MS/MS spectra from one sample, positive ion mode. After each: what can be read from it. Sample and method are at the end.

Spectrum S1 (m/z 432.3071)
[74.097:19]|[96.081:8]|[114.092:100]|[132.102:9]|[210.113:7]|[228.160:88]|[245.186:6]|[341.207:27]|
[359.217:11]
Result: Tentative composition C21H42N3O6+. RT 3.5 min.
Peak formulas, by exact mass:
74.097: C4H12N+
96.081: C6H10N+
114.092: C6H12NO+
132.102: C6H14NO2+
210.113: C11H16NO3+
228.160: C12H22NO3+

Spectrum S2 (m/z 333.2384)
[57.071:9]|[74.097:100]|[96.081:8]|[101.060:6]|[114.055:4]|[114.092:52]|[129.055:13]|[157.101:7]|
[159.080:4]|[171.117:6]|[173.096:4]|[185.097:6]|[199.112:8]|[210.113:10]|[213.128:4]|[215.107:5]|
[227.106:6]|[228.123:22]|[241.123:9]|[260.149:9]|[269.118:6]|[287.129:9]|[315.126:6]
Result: By mass alone: 129.055 C6H9O3+, 114.092 C6H12NO+, 101.060 C5H9O2+, 96.081 C6H10N+, 74.097 C4H12N+. Tentative formulas, best first: C16H33N2O5+ (score 0.33, explains 45%). RT 3.5 min.

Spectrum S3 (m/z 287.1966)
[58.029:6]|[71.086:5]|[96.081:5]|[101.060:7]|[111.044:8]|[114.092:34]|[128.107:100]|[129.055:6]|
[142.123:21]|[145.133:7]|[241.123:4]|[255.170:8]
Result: Likely formula C14H26N2O4 ([M+H]+, ion C14H27N2O4+). RT 3.5 min.
Peak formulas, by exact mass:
58.029: C2H4NO+
71.086: C5H11+
96.081: C6H10N+ (loss of C8H17NO4)
101.060: C5H9O2+ (loss of C9H18N2O2)
111.044: C6H7O2+ (loss of C8H20N2O2)
114.092: C6H12NO+ (loss of C8H15NO3)
128.107: C7H14NO+ (loss of C7H13NO3)
129.055: C6H9O3+ (loss of C8H18N2O)
142.123: C8H16NO+ (loss of C6H11NO3)
145.133: C7H17N2O+ (loss of C7H10O3)
255.170: C13H23N2O3+ (loss of CH4O)

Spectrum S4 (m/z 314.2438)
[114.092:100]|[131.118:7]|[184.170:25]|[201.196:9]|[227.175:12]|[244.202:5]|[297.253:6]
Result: Likely formula C16H31N3O3 ([M+H]+, ion C16H32N3O3+). RT 3.4 min.
Peak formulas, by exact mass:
114.092: C6H12NO+
131.118: C6H15N2O+ (loss of C10H17NO2)
184.170: C11H22NO+ (loss of C5H10N2O2)
201.196: C11H25N2O+ (loss of C5H7NO2)
227.175: C12H23N2O2+ (loss of C4H9NO)
244.202: C12H26N3O2+ (loss of C4H6O)

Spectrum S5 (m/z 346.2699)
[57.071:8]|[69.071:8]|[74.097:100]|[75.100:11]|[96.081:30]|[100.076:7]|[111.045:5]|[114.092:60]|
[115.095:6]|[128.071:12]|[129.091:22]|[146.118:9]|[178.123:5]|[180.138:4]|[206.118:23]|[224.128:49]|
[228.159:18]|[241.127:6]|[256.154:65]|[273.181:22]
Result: Tentative composition C17H36N3O4+. This scan alone may not settle the call. RT 3.4 min.
Peak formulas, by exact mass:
57.071: C4H9+
69.071: C5H9+
74.097: C4H12N+
96.081: C6H10N+
100.076: C5H10NO+
111.045: C6H7O2+
114.092: C6H12NO+
128.071: C6H10NO2+
129.091: C7H13O2+
146.118: C7H16NO2+
178.123: C11H16NO+ (loss of C6H20N2O3)
180.138: C11H18NO+ (loss of C6H18N2O3)
228.159: C12H22NO3+ (loss of C5H14N2O)
273.181: C13H25N2O4+ (loss of C4H11N)

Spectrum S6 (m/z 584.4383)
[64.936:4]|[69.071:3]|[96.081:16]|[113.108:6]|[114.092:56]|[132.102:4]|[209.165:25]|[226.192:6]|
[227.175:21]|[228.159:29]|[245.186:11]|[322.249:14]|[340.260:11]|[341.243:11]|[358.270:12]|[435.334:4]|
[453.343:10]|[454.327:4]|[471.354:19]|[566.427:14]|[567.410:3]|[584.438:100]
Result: Likely NCCCCCC(=O)NCCCCCC(=O)NCCCCCC(=O)NCCCCCC(=O)NCCCCCC(=O)O (C30H57N5O6, [M+H]+). Class: Fatty Acyls. RT 3.4 min.
Ranked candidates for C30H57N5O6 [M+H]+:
NCCCCCC(=O)NCCCCCC(=O)NCCCCCC(=O)NCCCCCC(=O)NCCCCCC(=O)O 0.80
none of these 0.20
Peak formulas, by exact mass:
69.071: C5H9+
96.081: C6H10N+
113.108: C6H13N2+
114.092: C6H12NO+
132.102: C6H14NO2+
209.165: C12H21N2O+
226.192: C12H24N3O+
227.175: C12H23N2O2+
228.159: C12H22NO3+
245.186: C12H25N2O3+
340.260: C18H34N3O3+
341.243: C16H31N5O3+•
358.270: C18H36N3O4+
435.334: C24H43N4O3+ (loss of C6H15NO3)
584.438: precursor

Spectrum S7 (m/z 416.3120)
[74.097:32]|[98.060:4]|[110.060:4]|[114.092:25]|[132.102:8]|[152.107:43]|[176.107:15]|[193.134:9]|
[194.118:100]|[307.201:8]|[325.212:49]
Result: By mass alone: 152.107 C9H14NO+, 132.102 C6H14NO2+, 114.092 C6H12NO+, 74.097 C4H12N+. RT 3.5 min.

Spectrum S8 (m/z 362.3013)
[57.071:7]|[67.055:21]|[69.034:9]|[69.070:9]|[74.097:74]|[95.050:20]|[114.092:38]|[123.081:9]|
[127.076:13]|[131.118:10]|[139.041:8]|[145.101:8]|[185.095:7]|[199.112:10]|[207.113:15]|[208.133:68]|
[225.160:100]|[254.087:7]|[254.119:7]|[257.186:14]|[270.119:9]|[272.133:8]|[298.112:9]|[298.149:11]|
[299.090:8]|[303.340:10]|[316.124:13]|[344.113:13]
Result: By mass alone: 131.118 C6H15N2O+, 127.076 C7H11O2+, 123.081 C8H11O+, 114.092 C6H12NO+, 95.050 C6H7O+, 74.097 C4H12N+, 69.070 C5H9+, 69.034 C4H5O+, 67.055 C5H7+. RT 3.3 min.

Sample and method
Source given for the study: environmental samples
Instrument: Q Exactive HF
Preparation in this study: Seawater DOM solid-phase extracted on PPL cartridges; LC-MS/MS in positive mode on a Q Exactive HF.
Extract: PPL solid-phase extraction
Method: LC-MS/MS positive mode, Q Exactive HF
Material: seawater dissolved organic matter
Setting: ocean cast 12
Study: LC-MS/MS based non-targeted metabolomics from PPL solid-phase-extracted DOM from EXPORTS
